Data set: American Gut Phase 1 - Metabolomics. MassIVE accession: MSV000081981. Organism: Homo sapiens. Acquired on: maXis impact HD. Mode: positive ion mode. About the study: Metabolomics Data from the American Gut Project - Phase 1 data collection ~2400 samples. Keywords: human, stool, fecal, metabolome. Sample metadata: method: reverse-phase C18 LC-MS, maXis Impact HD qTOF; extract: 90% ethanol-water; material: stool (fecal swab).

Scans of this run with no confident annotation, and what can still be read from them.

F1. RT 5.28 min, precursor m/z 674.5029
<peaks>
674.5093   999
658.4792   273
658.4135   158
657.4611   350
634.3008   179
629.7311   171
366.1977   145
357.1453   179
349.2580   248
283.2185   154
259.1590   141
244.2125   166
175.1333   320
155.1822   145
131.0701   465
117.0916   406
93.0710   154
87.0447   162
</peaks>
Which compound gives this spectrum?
By mass alone: 131.0701 C6H11O3+.

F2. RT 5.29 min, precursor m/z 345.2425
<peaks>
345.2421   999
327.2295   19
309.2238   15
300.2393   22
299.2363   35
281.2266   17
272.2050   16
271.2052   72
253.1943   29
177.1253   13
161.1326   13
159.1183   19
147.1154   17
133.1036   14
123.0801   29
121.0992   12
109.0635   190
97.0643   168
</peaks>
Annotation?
Ion C22H33O3+, likely [M+H]+ of C22H32O3; structure open. Likely class: Steroids and steroid derivatives. This scan alone may not settle the call.
Chance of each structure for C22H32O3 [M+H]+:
3-oxo-23,24-bisnor-4-cholenoate, CC(C(=O)O)C1CCC2C3CCC4=CC(=O)CCC4(C)C3CCC12C 8%
CCC12CCC3C(CCC4=CC(=O)CCC43C)C1CCC2(O)C(C)=O 5%
CC12CCC(=O)C=C1CCC1C2CCC2(C)C1CCC21CCC(O)O1 5%
CC(=O)C1(CO)CCC2C3CCC4=CC(=O)CCC4(C)C3CCC21C 4%
not listed 78%
Peak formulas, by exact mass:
97.0643 C6H9O+
109.0635 C7H9O+
123.0801 C8H11O+
147.1154 C11H15+ loss of C11H18O3
161.1326 C12H17+ loss of C10H16O3
253.1943 C19H25+ loss of C3H8O3
271.2052 C19H27O+ loss of C3H6O2
281.2266 C21H29+ loss of CH2O2 + H2O
299.2363 C21H31O+ loss of CH2O2
327.2295 C22H31O2+ loss of H2O
345.2421 precursor

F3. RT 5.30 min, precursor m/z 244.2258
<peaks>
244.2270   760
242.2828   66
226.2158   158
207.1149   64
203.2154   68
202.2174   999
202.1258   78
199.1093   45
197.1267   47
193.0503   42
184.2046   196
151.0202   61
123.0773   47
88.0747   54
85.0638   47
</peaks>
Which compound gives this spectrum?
Ion formula C14H30NO2+; adduct and structure open. This scan alone may not settle the call.
